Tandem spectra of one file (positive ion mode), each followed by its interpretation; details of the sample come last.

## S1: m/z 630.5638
{109.0978, 75}
{265.2483, 126}
{283.2614, 932} = C18H35O2+
{284.2619, 254}
{311.2908, 85}
{313.2720, 1000} = C19H37O3+
{317.1695, 159}
{319.1858, 360}
{320.1927, 72}
{339.2866, 706} = C21H39O3+
{340.2937, 201}
{345.2447, 81}
{577.5168, 412} = C37H69O4+
{578.5140, 91} = C36H68NO4+
Assignment: Tentative composition C37H76NO6+. Retention 12.0 min.

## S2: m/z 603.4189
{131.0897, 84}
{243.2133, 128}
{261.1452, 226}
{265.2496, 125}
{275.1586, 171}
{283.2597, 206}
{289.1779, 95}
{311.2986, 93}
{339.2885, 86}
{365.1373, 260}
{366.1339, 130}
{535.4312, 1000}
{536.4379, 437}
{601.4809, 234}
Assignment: Formula: undetermined. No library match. Retention 12.1 min.

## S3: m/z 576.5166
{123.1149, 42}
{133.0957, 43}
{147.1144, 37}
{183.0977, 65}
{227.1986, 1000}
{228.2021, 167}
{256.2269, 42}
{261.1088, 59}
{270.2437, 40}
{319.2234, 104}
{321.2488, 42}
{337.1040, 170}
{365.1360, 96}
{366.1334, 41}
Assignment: Tentative composition C33H70NO6+. This scan alone may not settle the call. Retention 11.4 min.

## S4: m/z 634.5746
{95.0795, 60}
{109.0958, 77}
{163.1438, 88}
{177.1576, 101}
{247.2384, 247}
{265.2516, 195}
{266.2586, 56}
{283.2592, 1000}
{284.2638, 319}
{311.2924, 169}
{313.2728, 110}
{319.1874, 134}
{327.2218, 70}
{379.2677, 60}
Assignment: Tentative composition C40H76NO4+. Much of the strong signal is not assigned to this ion. Retention 12.1 min.

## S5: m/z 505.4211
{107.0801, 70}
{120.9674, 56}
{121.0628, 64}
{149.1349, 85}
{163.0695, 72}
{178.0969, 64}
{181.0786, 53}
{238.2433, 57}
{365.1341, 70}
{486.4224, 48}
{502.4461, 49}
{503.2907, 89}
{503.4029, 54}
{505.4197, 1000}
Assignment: Ion formula C30H58NaO4+; adduct and structure open. This ion alone may not settle the call. Retention 11.6 min.

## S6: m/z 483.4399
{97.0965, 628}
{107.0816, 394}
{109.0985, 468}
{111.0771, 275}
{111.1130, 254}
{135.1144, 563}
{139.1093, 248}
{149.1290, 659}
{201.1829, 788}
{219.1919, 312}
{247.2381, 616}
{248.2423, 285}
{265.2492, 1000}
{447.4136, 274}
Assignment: C30H59O4+; most likely C30H58O4 as [M+H]+. No structure assigned. Much of the strong signal is not assigned to this ion. Retention 11.6 min.

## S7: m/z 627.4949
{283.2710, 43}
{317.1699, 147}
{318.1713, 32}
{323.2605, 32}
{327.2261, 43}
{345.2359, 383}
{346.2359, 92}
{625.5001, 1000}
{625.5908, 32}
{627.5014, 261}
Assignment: Ion formula C38H68NaO5+; adduct and structure open. This ion alone may not settle the call. Much of the strong signal is not assigned to this ion. Retention 11.6 min.

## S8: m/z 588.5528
{275.1551, 52}
{283.2609, 1000} = C18H35O2+
{284.2629, 152}
{285.2673, 36}
Assignment: C35H74NO5+; most likely C35H70O5 as [M+NH4]+. No structure assigned. (p = 0.85). Retention 11.9 min.
Candidates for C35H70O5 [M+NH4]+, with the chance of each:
2-[2-(2-tridecoxyethoxy)ethoxy]ethyl hexadecanoate, CCCCCCCCCCCCCCCC(=O)OCCOCCOCCOCCCCCCCCCCCCC (0.52)
not listed (0.48)

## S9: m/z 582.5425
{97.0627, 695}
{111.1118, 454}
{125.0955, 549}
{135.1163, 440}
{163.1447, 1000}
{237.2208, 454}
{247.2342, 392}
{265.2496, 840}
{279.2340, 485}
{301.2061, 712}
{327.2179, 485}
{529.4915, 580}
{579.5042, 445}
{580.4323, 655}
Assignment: Tentative composition C36H72NO4+. Retention 11.9 min.

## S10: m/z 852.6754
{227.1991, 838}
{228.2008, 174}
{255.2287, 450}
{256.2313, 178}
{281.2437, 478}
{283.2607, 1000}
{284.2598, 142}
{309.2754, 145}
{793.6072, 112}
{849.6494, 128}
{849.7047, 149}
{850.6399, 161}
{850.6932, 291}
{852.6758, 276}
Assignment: Ion formula C46H94NO12+; adduct and structure open. This scan alone may not settle the call. Retention 11.9 min.

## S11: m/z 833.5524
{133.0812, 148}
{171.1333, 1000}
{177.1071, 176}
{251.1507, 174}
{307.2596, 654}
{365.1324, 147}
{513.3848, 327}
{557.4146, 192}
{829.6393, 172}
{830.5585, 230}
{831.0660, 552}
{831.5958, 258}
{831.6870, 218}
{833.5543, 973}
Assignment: Formula: undetermined. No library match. Retention 12.2 min.

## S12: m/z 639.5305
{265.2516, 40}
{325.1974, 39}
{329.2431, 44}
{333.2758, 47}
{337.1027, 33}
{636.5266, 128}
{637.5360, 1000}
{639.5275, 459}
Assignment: Tentative composition C40H72NaO4+. This scan alone may not settle the call. Much of the strong signal is not assigned to this ion. Retention 12.0 min.

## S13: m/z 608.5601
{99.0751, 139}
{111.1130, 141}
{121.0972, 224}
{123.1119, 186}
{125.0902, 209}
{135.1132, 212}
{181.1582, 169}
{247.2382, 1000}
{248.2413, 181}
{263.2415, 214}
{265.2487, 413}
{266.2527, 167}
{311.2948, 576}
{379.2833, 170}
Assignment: Tentative composition C38H74NO4+. Much of the strong signal is not assigned to this ion. Retention 12.2 min.

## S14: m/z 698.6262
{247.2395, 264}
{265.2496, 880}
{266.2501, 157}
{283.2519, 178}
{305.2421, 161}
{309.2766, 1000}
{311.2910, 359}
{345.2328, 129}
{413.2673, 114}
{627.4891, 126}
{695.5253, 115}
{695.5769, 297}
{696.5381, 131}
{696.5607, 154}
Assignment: Tentative composition C42H84NO6+. This scan alone may not settle the call. Much of the strong signal is not assigned to this ion. Retention 11.6 min.

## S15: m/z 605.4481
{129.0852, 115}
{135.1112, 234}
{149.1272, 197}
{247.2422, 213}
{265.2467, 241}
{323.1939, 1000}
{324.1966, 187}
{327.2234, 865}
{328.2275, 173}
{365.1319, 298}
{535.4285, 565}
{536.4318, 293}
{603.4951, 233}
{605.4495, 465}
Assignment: Fragments with one fitting formula: 149.1272 C6H17N2O2+. Formula: undetermined. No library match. Retention 11.9 min.

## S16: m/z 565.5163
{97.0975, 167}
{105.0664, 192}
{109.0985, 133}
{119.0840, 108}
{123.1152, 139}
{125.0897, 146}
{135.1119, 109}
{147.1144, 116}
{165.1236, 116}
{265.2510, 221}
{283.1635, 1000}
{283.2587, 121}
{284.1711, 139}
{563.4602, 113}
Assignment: Tentative composition C36H69O4+. Much of the strong signal is not assigned to this ion. Retention 11.7 min.

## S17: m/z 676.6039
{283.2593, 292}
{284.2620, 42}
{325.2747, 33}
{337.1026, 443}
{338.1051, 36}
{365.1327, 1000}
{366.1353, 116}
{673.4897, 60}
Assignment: Tentative composition C39H82NO7+. Retention 12.0 min.

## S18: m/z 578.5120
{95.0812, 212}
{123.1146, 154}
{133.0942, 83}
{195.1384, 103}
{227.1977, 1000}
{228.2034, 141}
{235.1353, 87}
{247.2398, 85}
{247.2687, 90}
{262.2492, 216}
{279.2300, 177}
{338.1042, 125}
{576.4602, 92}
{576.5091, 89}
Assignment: Tentative composition C36H68NO4+. This scan alone may not settle the call. Much of the strong signal is not assigned to this ion. Retention 11.9 min.

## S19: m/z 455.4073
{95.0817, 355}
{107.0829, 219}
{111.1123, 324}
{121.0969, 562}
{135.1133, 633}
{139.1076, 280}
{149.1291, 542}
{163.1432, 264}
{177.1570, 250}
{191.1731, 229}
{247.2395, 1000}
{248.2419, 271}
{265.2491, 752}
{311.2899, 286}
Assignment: Fragments with one fitting formula: 163.1432 C7H19N2O2+, 121.0969 C4H13N2O2+. Formula: undetermined. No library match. Retention 11.5 min.

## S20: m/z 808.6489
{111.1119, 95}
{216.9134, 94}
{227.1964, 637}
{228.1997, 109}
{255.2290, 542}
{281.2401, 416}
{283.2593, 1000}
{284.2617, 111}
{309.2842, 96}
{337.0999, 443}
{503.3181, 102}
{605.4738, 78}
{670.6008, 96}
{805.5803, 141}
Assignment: Ion formula C44H90NO11+; adduct and structure open. This scan alone may not settle the call. Much of the strong signal is not assigned to this ion. Retention 12.0 min.

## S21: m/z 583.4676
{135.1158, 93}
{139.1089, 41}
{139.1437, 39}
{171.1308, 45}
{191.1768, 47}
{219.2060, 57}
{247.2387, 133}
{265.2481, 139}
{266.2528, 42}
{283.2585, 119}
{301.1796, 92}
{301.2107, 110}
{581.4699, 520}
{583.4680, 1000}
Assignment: Tentative composition C38H63O4+. This scan alone may not settle the call. Retention 11.9 min.

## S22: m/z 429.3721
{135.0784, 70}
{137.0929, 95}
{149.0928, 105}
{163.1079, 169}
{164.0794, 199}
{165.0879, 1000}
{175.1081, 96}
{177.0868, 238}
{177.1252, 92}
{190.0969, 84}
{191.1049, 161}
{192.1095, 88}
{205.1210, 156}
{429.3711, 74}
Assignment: Ion formula C29H49O2+; adduct and structure open. This scan alone may not settle the call. Much of the strong signal is not assigned to this ion. Retention 11.5 min.

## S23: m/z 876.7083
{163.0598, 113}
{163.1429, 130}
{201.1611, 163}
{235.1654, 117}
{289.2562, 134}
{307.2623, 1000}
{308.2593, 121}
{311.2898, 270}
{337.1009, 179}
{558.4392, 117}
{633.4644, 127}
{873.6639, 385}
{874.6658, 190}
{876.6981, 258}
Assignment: Fragments with one fitting formula: 163.1429 C7H19N2O2+. Formula: undetermined. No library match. Retention 12.0 min.

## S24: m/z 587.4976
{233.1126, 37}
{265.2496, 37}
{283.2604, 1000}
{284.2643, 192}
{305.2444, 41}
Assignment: Tentative composition C36H68NaO4+. Retention 12.3 min.

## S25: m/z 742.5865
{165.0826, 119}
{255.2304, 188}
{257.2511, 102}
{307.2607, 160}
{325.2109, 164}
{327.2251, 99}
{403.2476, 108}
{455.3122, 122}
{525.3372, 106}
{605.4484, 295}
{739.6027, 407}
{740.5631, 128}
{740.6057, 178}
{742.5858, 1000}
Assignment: Formula: undetermined. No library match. Retention 12.0 min.

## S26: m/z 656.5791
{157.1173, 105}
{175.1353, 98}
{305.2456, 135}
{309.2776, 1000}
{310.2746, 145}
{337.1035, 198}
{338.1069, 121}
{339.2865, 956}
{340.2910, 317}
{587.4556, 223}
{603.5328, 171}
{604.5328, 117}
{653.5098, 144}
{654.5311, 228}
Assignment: Tentative composition C39H78NO6+. Retention 12.1 min.

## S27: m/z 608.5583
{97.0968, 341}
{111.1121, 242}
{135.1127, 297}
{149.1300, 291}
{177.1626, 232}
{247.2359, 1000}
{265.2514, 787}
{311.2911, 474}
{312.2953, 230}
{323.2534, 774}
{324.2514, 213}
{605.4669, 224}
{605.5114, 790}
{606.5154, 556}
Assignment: Tentative composition C38H74NO4+. Much of the strong signal is not assigned to this ion. Retention 11.5 min.

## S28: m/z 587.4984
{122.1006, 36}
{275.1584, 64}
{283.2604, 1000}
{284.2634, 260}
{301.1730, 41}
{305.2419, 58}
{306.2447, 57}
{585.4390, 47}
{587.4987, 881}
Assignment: Tentative composition C36H68NaO4+. Retention 11.7 min.

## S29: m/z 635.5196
{247.2406, 147} = C18H31+
{265.2504, 172} = C16H34NaO+
{283.2610, 1000} = C18H35O2+
{284.2629, 243}
{285.2660, 62}
{311.2934, 74} = C20H39O2+
{313.2652, 56}
{319.1870, 119}
{320.1899, 57}
{323.2564, 141}
{324.2544, 54}
{379.2777, 63}
{633.4972, 104}
{635.5208, 976} = precursor
Assignment: Tentative composition C37H72NaO6+. Retention 12.0 min.

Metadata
Organism: Homo sapiens
MS platform: maXis
Study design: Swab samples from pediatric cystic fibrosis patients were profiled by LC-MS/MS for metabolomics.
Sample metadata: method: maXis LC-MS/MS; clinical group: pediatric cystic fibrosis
Dataset: Pediatric CF samples
MassIVE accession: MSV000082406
